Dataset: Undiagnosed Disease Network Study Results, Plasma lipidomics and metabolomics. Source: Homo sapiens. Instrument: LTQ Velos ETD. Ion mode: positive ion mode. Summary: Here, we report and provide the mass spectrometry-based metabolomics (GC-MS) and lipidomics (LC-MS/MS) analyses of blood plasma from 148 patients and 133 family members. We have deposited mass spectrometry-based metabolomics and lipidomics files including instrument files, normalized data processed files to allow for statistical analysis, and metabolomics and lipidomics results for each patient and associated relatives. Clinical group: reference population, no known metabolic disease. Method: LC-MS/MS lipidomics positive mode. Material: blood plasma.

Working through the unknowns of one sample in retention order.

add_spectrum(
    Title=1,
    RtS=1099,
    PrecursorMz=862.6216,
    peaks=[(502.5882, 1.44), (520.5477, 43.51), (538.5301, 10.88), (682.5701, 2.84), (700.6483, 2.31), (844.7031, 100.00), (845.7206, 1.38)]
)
Ion formula probably C46H88NO13+. A better scan would help confirm this. Much of the strong signal is not assigned to this ion.

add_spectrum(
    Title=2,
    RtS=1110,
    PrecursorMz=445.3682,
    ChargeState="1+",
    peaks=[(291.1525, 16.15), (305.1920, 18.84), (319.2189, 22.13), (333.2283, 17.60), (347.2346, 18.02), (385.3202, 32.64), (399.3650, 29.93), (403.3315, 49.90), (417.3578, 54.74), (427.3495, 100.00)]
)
Ion formula probably C29H49O3+. Much of the strong signal is not assigned to this ion.

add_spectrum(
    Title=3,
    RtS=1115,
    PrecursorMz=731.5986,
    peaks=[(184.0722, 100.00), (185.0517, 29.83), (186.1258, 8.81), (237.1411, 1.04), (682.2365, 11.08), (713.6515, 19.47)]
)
Ion formula probably C41H82N2O6P+. The selected precursor is its M+2 isotope peak.

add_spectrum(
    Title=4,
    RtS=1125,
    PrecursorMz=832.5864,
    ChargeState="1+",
    peaks=[(184.0609, 100.00, "C8H10NO4+"), (522.4147, 1.70), (550.3171, 2.31), (648.6331, 5.22), (649.5392, 2.93), (771.6823, 3.12), (772.5616, 33.89), (773.5402, 24.01, "C45H76NO7P+•")]
)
Likely formula C48H82NO8P ([M+H]+, ion C48H83NO8P+). Class: Glycerophospholipids. A better scan would help confirm this.

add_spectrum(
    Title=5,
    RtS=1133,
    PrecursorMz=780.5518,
    peaks=[(146.9821, 61.47, "C2H5NaO4P+"), (309.9984, 2.39), (421.9848, 2.38), (465.2418, 4.50), (575.5035, 30.76), (597.4861, 100.00), (623.7610, 2.76), (721.4798, 70.51, "C39H71NaO8P+ (C3H9N lost)"), (756.8376, 2.16), (780.5547, 40.48, "C42H80NNaO8P+ (precursor)")]
)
Likely formula C42H80NO8P ([M+Na]+, ion C42H80NNaO8P+). Class: Glycerophospholipids.

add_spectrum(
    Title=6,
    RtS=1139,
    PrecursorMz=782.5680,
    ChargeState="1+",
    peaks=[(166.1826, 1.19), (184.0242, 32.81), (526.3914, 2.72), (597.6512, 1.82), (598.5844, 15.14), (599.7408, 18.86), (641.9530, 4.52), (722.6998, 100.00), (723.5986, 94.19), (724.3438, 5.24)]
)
Ion formula probably C44H81NO8P+. A better scan would help confirm this.

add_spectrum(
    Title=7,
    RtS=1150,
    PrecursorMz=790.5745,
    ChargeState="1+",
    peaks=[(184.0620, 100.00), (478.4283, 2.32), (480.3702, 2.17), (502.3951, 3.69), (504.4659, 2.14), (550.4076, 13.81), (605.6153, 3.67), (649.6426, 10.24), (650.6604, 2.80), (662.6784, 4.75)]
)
Ion formula probably C46H81NO7P+. A better scan would help confirm this.

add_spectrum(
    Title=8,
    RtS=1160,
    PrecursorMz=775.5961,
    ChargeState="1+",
    peaks=[(146.9823, 100.00), (184.0739, 3.66), (474.2987, 5.55, "C24H45NO6P+"), (570.5492, 51.12), (571.5526, 6.92), (592.5309, 80.76, "C37H70NO4+"), (593.5347, 11.70), (716.5237, 28.93, "C39H75NO8P+ (C3H9N lost)"), (717.5286, 4.64), (775.5975, 11.49, "C42H84N2O8P+ (precursor)")]
)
Ion formula probably C42H84N2O8P+. Class: Glycerophospholipids. A better scan would help confirm this.
